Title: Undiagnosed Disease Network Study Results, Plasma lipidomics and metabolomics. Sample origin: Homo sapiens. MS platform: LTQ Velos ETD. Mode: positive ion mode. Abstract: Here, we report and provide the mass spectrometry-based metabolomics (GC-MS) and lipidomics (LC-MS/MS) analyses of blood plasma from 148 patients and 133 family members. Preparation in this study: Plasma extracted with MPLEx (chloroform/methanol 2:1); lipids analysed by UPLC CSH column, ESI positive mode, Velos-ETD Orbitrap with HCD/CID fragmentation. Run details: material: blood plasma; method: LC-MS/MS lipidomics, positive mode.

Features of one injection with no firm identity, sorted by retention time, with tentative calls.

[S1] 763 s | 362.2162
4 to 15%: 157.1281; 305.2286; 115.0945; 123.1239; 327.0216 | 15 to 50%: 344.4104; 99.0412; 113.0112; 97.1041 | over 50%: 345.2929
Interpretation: Ion formula C17H32NO7+; adduct and structure open. A better scan would help confirm this.

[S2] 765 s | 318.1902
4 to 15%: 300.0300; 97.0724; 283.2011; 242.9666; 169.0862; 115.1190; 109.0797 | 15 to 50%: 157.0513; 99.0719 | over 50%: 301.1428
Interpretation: Ion formula C15H28NO6+; adduct and structure open. A better scan would help confirm this. Much of the strong signal is not assigned to this ion.

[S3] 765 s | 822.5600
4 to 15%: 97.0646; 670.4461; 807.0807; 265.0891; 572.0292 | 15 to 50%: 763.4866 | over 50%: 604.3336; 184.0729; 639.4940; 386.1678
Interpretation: Precursor loses C3H9N to 763.4866. Low-mass fragments fit 97.0646 C6H9O+. Formula: undetermined. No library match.

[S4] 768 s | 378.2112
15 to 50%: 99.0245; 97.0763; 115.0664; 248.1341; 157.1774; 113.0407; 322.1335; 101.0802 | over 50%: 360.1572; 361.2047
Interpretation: Ion formula probably C17H32NO8+. A better scan would help confirm this.

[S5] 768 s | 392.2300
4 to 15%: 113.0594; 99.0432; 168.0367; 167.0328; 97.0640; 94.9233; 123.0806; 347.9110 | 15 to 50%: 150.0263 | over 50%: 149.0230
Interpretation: Low-mass fragments fit 123.0806 C8H11O+, 113.0594 C6H9O2+. Formula: undetermined. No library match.

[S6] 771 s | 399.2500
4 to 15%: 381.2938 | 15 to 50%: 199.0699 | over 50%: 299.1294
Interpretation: Ion formula C18H40O7P+; adduct and structure open. A better scan would help confirm this. Much of the strong signal is not assigned to this ion.

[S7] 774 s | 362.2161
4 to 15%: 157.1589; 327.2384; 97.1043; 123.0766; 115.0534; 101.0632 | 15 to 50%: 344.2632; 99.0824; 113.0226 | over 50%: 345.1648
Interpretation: Ion formula C17H32NO7+; adduct and structure open. A better scan would help confirm this.

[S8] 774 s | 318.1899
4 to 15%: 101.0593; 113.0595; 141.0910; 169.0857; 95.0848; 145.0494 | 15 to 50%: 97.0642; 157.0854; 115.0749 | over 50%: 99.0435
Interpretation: Ion C15H28NO6+, likely [M+NH4]+ of C15H24O6; structure open.
Peaks: 169.0857 C9H13O3+ | 157.0854 C8H13O3+ | 145.0494 C6H9O4+ | 141.0910 C8H13O2+ | 115.0749 C6H11O2+ | 113.0595 C6H9O2+ | 101.0593 C5H9O2+ | 99.0435 C5H7O2+ | 97.0642 C6H9O+ | 95.0848 C7H11+
Chance of each structure for C15H24O6 [M+NH4]+: CC=COC1C(C2COC(C)(C)O2)OC2OC(C)(C)OC21: 0.11 | none of these: 0.89

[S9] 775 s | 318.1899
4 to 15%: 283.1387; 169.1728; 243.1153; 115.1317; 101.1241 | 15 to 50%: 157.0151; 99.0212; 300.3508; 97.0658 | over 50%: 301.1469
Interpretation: Ion formula C15H28NO6+; adduct and structure open. A better scan would help confirm this. Much of the strong signal is not assigned to this ion.

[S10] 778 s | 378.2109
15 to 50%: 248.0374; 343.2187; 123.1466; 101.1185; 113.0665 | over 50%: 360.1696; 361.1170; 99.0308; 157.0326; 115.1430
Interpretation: Ion formula C17H32NO8+; adduct and structure open. A better scan would help confirm this.

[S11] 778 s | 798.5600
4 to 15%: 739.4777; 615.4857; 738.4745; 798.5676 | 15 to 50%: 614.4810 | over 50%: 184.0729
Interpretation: Probably PC 36:4;O, C44H80NO9P, as [M+H]+. A better scan would help confirm this.
Peaks: 798.5676 C44H81NO9P+ precursor | 615.4857 C38H65NO5+• | 614.4810 C39H67O3P+• | 184.0729 C5H15NO4P+

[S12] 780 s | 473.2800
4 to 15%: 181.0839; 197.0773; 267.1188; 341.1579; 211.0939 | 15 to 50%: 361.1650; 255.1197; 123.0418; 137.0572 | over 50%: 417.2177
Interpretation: Precursor loses C4H8 to 417.2177. Formula: undetermined. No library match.

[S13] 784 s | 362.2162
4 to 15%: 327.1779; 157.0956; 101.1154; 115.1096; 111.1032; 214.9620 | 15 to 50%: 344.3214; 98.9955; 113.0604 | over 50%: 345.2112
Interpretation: Ion formula C17H32NO7+; adduct and structure open. A better scan would help confirm this.

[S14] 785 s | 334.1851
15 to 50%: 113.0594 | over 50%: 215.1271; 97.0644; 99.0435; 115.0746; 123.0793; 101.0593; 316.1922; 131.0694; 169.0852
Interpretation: Ion formula C15H28NO7+; adduct and structure open. A better scan would help confirm this.
Peaks: 215.1271 C11H19O4+ | 169.0852 C9H13O3+ | 131.0694 C6H11O3+ | 123.0793 C8H11O+ | 115.0746 C6H11O2+ | 113.0594 C6H9O2+ | 101.0593 C5H9O2+ | 99.0435 C5H7O2+ | 97.0644 C6H9O+

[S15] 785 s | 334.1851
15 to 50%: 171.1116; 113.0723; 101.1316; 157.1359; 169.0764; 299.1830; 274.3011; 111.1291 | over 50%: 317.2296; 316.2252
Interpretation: Ion formula C15H28NO7+; adduct and structure open. A better scan would help confirm this.
